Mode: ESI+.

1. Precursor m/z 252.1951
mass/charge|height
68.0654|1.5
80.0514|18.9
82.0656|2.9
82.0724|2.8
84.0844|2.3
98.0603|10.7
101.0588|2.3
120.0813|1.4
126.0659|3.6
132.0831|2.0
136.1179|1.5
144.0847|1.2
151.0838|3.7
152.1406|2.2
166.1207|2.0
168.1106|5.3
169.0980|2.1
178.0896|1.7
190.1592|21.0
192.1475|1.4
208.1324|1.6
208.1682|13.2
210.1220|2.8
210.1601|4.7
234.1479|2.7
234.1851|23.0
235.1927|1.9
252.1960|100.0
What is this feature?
The ion is C15H26NO2+. tR 0.6 min.

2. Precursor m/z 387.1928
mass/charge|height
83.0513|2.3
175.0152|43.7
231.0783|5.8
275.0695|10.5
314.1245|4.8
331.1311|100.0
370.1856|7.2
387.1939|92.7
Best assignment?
Neutral losses: C4H8 to 331.1311. Tentative formulas, best first: C19H32O6P+, score 0.55; C24H28NaO3+, score 0.08. If right, neutral C19H31O6P, [M+H]+. Assuming C19H32O6P+: fragment formulas: 331.1311 C15H24O6P+, 275.0695 C11H16O6P+, 231.0783 C10H16O4P+, 175.0152 C6H8O4P+. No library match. tR 0.8 min.

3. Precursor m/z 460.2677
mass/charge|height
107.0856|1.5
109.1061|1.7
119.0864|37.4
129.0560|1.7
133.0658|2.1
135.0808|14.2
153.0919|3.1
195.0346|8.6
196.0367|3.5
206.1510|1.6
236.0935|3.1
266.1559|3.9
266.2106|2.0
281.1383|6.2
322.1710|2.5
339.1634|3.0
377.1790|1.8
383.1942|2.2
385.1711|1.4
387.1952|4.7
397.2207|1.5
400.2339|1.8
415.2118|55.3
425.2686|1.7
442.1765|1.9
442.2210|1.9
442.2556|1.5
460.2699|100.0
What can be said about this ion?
Neutral losses: C2H7N to 415.2118. Fragments with one fitting formula: 153.0919 C9H13O2+, 135.0808 C9H11O+, 119.0864 C9H11+. No confident formula. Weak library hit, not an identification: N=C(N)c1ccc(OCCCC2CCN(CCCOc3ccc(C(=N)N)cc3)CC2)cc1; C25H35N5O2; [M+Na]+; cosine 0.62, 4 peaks. tR 0.7 min.

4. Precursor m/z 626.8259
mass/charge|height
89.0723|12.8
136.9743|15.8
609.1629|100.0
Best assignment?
Reads as inorganic or metal-containing ion. This scan alone may not settle the call. tR 0.5 min.

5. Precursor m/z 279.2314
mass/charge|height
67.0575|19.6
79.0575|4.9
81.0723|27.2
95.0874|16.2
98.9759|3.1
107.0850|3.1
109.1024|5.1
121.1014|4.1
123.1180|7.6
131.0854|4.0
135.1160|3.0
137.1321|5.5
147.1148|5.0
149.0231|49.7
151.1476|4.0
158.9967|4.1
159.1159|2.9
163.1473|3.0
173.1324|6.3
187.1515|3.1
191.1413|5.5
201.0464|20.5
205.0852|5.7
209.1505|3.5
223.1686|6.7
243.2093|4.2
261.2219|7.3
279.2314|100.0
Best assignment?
The ion is C18H31O2+. tR 0.8 min.

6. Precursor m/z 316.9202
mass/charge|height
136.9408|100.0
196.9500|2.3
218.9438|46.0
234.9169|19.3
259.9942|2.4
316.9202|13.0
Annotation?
Likely salt cluster ion: C4H9O8PNaK2+. tR 0.5 min.

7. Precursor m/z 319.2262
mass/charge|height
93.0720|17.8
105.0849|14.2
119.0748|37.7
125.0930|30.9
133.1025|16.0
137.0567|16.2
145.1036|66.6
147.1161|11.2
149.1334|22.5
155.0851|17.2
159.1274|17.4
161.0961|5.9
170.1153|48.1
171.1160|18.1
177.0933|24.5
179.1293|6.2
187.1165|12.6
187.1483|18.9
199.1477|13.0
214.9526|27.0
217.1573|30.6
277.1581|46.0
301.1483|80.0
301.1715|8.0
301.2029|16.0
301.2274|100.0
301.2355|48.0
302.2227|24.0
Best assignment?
Fragments with one fitting formula: 149.1334 C11H17+. No confident formula. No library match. tR 0.6 min.

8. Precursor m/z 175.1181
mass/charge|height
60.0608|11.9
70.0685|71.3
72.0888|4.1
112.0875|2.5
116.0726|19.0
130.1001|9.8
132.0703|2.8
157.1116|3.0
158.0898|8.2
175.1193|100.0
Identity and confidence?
The ion is C6H15N4O2+. This scan alone may not settle the call. Some main peaks are unassigned, so the spectrum may be mixed. tR 0.6 min.

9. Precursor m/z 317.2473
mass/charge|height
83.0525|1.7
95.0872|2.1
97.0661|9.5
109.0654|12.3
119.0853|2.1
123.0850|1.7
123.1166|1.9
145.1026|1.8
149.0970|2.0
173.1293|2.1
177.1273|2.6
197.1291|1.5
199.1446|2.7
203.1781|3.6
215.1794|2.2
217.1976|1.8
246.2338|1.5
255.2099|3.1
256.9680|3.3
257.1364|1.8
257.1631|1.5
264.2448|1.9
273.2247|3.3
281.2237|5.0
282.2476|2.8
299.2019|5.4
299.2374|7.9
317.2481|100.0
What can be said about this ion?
The ion is C21H33O2+. tR 0.8 min.

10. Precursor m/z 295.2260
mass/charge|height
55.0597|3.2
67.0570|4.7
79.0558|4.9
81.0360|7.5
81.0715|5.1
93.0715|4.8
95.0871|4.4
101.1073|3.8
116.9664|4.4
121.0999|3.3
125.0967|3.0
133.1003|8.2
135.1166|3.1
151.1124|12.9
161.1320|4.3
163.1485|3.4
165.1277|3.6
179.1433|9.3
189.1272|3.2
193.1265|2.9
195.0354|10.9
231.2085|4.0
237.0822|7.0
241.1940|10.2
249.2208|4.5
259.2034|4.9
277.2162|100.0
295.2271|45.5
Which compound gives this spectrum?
The ion is C18H31O3+. tR 0.8 min.
Peak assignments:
  151.1124 C10H15O+
  161.1320 C12H17+
  179.1433 C12H19O+
  249.2208 C17H29O+
  277.2162 C18H29O2+
  295.2271 C18H31O3+ precursor

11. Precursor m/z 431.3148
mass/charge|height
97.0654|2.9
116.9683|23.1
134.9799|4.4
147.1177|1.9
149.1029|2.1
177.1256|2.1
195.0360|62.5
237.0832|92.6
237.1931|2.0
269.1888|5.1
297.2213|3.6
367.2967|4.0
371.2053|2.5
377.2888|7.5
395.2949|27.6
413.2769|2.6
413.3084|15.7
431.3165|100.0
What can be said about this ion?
Best ion formula, uncertain: C27H43O4+. tR 0.8 min.

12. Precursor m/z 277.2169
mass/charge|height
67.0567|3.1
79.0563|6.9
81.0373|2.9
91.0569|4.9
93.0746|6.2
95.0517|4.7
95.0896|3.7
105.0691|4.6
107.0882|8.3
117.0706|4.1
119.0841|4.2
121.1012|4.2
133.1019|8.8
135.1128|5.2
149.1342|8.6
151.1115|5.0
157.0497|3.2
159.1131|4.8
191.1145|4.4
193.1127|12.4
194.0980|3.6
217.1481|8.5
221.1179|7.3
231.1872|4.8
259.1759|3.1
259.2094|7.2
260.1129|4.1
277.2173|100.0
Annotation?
The ion is C18H29O2+. tR 0.8 min.

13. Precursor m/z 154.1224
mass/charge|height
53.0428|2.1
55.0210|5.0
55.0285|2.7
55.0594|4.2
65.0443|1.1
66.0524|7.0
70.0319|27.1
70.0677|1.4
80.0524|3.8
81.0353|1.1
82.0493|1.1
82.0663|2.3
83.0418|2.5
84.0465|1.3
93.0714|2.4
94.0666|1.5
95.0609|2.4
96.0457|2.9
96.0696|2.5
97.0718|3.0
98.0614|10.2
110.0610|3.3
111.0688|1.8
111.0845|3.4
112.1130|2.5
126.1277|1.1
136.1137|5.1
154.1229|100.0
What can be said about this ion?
Best ion formula, uncertain: C9H16NO+. This scan alone may not settle the call. tR 0.6 min.

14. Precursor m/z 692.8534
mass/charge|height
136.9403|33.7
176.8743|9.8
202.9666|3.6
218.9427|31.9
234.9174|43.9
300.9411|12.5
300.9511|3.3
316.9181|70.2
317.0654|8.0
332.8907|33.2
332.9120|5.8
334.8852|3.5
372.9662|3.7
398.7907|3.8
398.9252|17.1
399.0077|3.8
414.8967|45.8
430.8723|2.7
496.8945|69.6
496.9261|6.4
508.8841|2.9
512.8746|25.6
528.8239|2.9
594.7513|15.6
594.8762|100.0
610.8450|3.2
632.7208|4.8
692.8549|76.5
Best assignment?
Reads as inorganic or metal-containing ion. tR 0.5 min.

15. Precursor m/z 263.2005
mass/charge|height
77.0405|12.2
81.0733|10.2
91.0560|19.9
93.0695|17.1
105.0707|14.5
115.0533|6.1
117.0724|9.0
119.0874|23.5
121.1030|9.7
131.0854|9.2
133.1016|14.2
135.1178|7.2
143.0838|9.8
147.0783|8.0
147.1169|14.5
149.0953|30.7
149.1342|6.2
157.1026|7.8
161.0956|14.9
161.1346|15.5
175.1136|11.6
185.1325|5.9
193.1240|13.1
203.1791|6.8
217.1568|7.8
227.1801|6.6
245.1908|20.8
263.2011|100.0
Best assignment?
The ion is C17H27O2+. This scan alone may not settle the call. tR 0.6 min.

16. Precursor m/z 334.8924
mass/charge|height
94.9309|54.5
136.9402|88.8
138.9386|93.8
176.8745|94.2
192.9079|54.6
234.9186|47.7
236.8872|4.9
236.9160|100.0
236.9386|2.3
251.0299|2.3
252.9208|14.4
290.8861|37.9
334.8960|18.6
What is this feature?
Reads as inorganic or metal-containing ion. tR 0.5 min.

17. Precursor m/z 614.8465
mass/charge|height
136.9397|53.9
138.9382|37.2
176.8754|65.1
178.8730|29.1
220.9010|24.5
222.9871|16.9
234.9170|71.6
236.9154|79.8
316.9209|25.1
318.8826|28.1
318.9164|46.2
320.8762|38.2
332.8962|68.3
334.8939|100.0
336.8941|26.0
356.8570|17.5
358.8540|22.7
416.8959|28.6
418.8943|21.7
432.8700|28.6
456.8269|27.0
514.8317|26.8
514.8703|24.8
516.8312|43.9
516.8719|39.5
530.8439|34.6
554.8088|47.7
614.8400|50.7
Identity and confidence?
Reads as inorganic or metal-containing ion. tR 0.5 min.

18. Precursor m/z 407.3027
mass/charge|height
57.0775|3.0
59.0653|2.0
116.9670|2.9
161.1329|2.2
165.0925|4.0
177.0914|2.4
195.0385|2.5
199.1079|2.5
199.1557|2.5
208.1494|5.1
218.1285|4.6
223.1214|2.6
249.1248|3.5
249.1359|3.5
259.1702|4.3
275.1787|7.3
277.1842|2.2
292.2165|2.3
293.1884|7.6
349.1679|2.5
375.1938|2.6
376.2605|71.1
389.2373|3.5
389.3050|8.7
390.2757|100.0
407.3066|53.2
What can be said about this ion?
Neutral losses: CH5N to 376.2605. Tentative formulas, best first: C22H39N4O3+, score 0.71. If right, neutral C22H38N4O3, [M+H]+. Assuming C22H39N4O3+: peaks explained: 390.2757 C22H36N3O3+, 376.2605 C21H34N3O3+, 259.1702 C17H23O2+, 218.1285 C12H16N3O+. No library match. tR 0.6 min.

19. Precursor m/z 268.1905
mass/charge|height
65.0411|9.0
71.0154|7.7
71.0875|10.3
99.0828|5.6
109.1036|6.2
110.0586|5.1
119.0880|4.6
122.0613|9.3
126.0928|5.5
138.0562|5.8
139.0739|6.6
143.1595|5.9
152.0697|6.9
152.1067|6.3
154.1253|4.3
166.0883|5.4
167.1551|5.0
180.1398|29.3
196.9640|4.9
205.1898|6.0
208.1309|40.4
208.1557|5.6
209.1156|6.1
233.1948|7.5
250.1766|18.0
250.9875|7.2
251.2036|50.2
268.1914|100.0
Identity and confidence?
Best ion formula, uncertain: C15H26NO3+. tR 0.6 min.

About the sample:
Source given for the study: Homo sapiens/Rattus norvegicus
Method: QTOF positive mode
Project: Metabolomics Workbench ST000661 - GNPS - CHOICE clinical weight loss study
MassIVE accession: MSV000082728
